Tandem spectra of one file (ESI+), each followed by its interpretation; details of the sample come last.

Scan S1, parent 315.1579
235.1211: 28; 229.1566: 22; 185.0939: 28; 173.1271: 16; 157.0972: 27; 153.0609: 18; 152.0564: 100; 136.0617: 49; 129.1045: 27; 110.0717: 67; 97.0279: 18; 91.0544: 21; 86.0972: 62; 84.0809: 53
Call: Neutral losses: C3H2O3 to 229.1566. Low-mass fragments fit 91.0544 C7H7+, 86.0972 C5H12N+, 84.0809 C5H10N+. Possible markers: 91.0544 (benzyl or tropylium), 86.0972 (leucine or isoleucine immonium), 84.0809 (lysine or pipecolate immonium). No formula scored well. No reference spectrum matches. It comes off at 1.8 min.

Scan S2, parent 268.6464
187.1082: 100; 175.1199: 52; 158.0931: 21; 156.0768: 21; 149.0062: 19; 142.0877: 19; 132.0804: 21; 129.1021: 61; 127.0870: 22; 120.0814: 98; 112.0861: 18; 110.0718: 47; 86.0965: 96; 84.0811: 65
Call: No formula scored well. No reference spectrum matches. It comes off at 2.3 min.

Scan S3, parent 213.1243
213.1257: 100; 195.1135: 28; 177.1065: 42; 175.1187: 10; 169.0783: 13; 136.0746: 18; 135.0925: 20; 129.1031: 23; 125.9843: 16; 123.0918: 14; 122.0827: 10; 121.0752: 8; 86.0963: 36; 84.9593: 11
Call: Neutral losses: H2O to 195.1135. Low-mass fragments fit 129.1031 C6H13N2O+, 123.0918 C7H11N2+, 86.0963 C5H12N+. Possible markers: 86.0963 (leucine or isoleucine immonium). No formula scored well. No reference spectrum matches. It comes off at 1.7 min.

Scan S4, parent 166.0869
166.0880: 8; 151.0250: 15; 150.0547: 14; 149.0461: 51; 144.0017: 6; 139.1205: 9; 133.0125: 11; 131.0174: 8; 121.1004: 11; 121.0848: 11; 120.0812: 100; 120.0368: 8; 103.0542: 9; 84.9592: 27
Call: Composition C9H12NO2+; not identified further. May be an in-source fragment. It comes off at 3.0 min.

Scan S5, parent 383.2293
381.2087: 21; 367.1302: 14; 270.1471: 100; 211.1452: 51 (C11H19N2O2+); 195.1150: 31; 183.1538: 30; 173.0924: 39 (C7H13N2O3+); 142.1060: 14; 136.0765: 28 (C8H10NO+); 129.1044: 20; 120.0816: 42 (C8H10N+); 110.0725: 42; 86.0969: 20 (C5H12N+); 84.0804: 74 (C5H10N+)
Call: Ion formula probably C18H31N4O5+. A better scan would help confirm this. It comes off at 1.5 min.

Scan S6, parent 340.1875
340.1875: 100 (C16H26N3O5+ (precursor)); 324.1625: 15; 323.1625: 50 (C16H23N2O5+); 294.1793: 15; 181.0970: 44 (C9H13N2O2+); 166.0853: 45; 164.0709: 47 (C9H10NO2+); 146.0659: 28; 144.0817: 13 (C10H10N+); 138.0916: 16 (C8H12NO+); 121.0852: 16; 120.0811: 79 (C8H10N+); 104.0536: 27; 86.0963: 32 (C5H12N+)
Call: Ion formula probably C16H26N3O5+. It comes off at 2.8 min.
Candidates for C16H22N2O5 [M+NH4]+, with the chance of each: CC(C)CC(NC(=O)NC(Cc1ccccc1)C(=O)O)C(=O)O 0.11; not listed 0.89

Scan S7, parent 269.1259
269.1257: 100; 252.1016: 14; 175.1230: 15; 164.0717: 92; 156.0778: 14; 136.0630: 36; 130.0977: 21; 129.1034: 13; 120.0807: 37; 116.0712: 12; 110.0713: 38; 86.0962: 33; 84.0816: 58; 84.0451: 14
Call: Formula candidates: C11H17N4O4+, score 0.84. The first would be C11H16N4O4 as [M+H]+. Assuming C11H17N4O4+: main product ions: 164.0717 C9H10NO2+, 156.0778 C6H10N3O2+, 130.0977 C5H12N3O+, 129.1034 C6H13N2O+, 120.0807 C8H10N+, 116.0712 C5H10NO2+, 110.0713 C5H8N3+, 86.0962 C5H12N+, 84.0816 C5H10N+, 84.0451 C4H6NO+. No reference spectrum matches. It comes off at 1.1 min.

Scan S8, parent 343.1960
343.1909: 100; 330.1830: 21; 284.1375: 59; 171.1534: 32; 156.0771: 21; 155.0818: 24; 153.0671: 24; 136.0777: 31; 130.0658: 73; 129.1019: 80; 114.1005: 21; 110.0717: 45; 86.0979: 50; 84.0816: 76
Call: Low-mass fragments fit 130.0658 C9H8N+, 84.0816 C5H10N+. Possible markers: 130.0658 (indole methylene), 84.0816 (lysine or pipecolate immonium). No formula scored well. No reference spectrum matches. It comes off at 1.6 min.

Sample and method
Organism or sample type: Eggerthella lenta
Instrument: maXis
Preparation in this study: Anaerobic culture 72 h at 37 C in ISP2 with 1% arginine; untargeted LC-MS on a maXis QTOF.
Setting: anaerobic, 37 C
Medium: ISP2 with 1% arginine
Method: maXis
Strain: 326I6NA
Time: 72 h
Data set: UCSF E lenta cultures of 30 isolates
